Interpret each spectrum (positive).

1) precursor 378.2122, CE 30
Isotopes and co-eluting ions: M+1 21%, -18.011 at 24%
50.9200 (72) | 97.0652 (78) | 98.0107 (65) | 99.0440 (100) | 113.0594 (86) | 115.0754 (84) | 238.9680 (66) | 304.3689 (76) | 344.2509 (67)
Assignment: C17H32NO8+; most likely C17H28O8 as [M+NH4]+. No structure assigned. This scan alone may not settle the call. Estimated probability 0.86. Retention time: 830 s.
Peak formulas, by exact mass: 97.0652: C6H9O+; 99.0440: C5H7O2+; 113.0594: C6H9O2+; 115.0754: C6H11O2+
Chance of each structure for C17H28O8 [M+NH4]+: C(OCC(COCC1CO1)(COCC1CO1)COCC1CO1)C1CO1 0.34; CCC(=O)OCC(COC(=O)CC)(COC(=O)CC)COC(=O)CC 0.05; other 0.61

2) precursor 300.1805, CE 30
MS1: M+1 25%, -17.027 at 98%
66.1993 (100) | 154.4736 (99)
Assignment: The ion is C15H26NO5+. This ion alone may not settle the call. Some main peaks are unassigned, so the spectrum may be mixed. Retention time: 829 s.

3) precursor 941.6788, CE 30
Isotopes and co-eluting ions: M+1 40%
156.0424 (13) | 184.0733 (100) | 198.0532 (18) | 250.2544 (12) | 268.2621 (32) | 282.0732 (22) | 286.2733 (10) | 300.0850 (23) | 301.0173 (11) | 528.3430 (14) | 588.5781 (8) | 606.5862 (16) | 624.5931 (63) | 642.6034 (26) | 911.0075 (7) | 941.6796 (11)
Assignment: C48H98N2O13P+; most likely C48H97N2O13P as [M+H]+. No structure assigned. Estimated probability 0.83. Retention time: 828 s.
Peak formulas, by exact mass: 156.0424: C3H11NO4P+; 184.0733: C5H15NO4P+; 198.0532: C5H13NO5P+; 268.2621: C17H34NO+; 282.0732: C9H17NO7P+; 286.2733: C17H36NO2+; 624.5931: C39H78NO4+; 642.6034: C39H80NO5+; 941.6796: C48H98N2O13P+ precursor
Chance of each structure for C48H97N2O13P [M+H]+: PE-NMe-GlcCer 16:0(3OH,4OH,14Me)/22:0(2OH), CCCCCCCCCCCCCCCCCCCCC(O)C(=O)NC(COC1OC(COP(=O)(O)OCCNC)C(O)C(O)C1O)C(O)C(O)CCCCCCCCCCC(C)C 0.42; other 0.58

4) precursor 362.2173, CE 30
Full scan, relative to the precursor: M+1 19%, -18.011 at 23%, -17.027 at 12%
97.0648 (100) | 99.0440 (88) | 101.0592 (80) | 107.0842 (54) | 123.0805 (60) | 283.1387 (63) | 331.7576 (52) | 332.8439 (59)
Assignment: Ion formula probably C17H32NO7+. Estimated probability 0.52. Retention time: 827 s.
Peak formulas, by exact mass: 97.0648: C6H9O+; 99.0440: C5H7O2+; 101.0592: C5H9O2+; 123.0805: C8H11O+
Chance of each structure for C17H28O7 [M+NH4]+: [6-oxo-6-(2-prop-2-enoyloxyethoxy)hexyl] 6-hydroxyhexanoate, C=CC(=O)OCCOC(=O)CCCCCOC(=O)CCCCCO 0.26; Monic acid A, CC(=CC(=O)O)CC1OCC(CC2OC2C(C)C(C)O)C(O)C1O 0.03; other 0.71

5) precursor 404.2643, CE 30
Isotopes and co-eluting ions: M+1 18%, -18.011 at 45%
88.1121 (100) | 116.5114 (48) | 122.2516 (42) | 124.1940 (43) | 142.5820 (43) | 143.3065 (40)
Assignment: Ion formula probably C20H38NO7+. This scan alone may not settle the call. Some main peaks are unassigned, so the spectrum may be mixed. Retention time: 827 s.

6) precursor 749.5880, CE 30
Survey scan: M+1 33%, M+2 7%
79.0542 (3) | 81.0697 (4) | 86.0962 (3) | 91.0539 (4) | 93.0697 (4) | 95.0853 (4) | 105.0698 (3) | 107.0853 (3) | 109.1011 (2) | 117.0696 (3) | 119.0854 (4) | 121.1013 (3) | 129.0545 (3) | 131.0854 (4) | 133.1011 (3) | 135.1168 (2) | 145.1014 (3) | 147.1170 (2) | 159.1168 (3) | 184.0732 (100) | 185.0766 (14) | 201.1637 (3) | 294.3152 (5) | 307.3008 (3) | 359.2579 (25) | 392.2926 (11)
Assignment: [M+H]+ of PC 33:0, C41H82NO8P. What was isolated is the M+1 isotope of that ion. Estimated probability 0.92. Retention time: 830 s.

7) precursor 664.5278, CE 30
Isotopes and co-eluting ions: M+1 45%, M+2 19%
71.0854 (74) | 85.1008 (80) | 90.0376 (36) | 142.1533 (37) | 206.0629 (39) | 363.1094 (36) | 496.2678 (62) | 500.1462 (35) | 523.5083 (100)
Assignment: The ion is C36H75NO7P+. Class: Glycerophospholipids. This scan alone may not settle the call. Estimated probability 0.93. Retention time: 829 s.
Peak formulas, by exact mass: 71.0854: C5H11+; 85.1008: C6H13+; 523.5083: C34H67O3+

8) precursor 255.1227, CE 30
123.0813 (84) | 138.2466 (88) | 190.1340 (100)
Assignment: Ion formula probably C13H19O5+. This scan alone may not settle the call. The spectrum may be mixed. Retention time: 827 s.

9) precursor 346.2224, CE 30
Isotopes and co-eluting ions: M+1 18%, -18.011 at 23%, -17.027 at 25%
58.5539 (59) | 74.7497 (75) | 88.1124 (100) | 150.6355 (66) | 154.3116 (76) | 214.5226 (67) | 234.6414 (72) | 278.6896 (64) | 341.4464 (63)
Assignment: Ion formula probably C17H32NO6+. This scan alone may not settle the call. Some main peaks are unassigned, so the spectrum may be mixed. Retention time: 829 s.

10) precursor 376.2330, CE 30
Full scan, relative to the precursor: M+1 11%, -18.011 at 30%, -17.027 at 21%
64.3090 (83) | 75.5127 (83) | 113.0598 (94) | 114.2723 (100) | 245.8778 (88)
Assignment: Ion formula probably C18H34NO7+. This scan alone may not settle the call. Some main peaks are unassigned, so the spectrum may be mixed. Retention time: 829 s.

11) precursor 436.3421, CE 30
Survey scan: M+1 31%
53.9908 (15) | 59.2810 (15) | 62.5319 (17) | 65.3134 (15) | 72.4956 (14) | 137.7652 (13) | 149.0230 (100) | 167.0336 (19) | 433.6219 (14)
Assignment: Ion formula probably C26H46NO4+. Class: Benzene and substituted derivatives. Estimated probability 0.90. Retention time: 827 s.
Peak formulas, by exact mass: 149.0230: C8H5O3+; 167.0336: C8H7O4+
Chance of each structure for C26H42O4 [M+NH4]+: Dinonyl phthalate, CCCCCCCCCOC(=O)c1ccccc1C(=O)OCCCCCCCCC 0.29; 2-octadecoxycarbonylbenzoic acid, CCCCCCCCCCCCCCCCCCOC(=O)c1ccccc1C(=O)O 0.06; Octyl decyl phthalate, CCCCCCCCCCOC(=O)c1ccccc1C(=O)OCCCCCCCC 0.05; 2-(16-methylheptadecan-7-yloxycarbonyl)benzoic acid, CCCCCCC(CCCCCCCCC(C)C)OC(=O)c1ccccc1C(=O)O 0.03; other 0.57

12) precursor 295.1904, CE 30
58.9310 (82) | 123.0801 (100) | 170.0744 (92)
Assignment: Ion formula probably C17H27O4+. The spectrum may be mixed. Retention time: 828 s.

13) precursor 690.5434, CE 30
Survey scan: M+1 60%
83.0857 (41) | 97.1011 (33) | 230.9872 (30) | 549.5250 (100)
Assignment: The ion is C38H77NO7P+. Retention time: 828 s.

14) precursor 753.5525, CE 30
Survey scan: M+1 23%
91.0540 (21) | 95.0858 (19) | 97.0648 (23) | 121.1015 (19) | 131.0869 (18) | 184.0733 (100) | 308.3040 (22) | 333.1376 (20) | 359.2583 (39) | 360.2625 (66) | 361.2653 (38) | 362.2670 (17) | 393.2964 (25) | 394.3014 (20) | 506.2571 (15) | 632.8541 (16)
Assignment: Low-mass fragments fit 97.0648 C6H9O+, 95.0858 C7H11+, 91.0540 C7H7+. Often a marker: 91.0540 (benzyl or tropylium); isomers are possible. No formula scored well. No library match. Retention time: 827 s.

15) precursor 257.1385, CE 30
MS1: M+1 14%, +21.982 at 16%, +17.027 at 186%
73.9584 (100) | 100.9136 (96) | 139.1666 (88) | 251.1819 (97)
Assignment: Ion formula probably C13H21O5+. This ion alone may not settle the call. Retention time: 829 s.

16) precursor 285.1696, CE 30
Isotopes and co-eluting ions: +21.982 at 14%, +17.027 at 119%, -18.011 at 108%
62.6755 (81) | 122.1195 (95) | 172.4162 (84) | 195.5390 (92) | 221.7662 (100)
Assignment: Ion formula probably C15H25O5+. This ion alone may not settle the call. Some main peaks are unassigned, so the spectrum may be mixed. Retention time: 828 s.

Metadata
Organism or sample type: Caenorhabditis elegans
Mass spectrometer: Thermo Orbitrap ID-X Tribrid
Material: whole worms (day 1 adults)
Method: positive mode lipidomics, C18
Time: day 1 adult
Medium: NGM plates with OP50, 51 mM NaCl
Genotype: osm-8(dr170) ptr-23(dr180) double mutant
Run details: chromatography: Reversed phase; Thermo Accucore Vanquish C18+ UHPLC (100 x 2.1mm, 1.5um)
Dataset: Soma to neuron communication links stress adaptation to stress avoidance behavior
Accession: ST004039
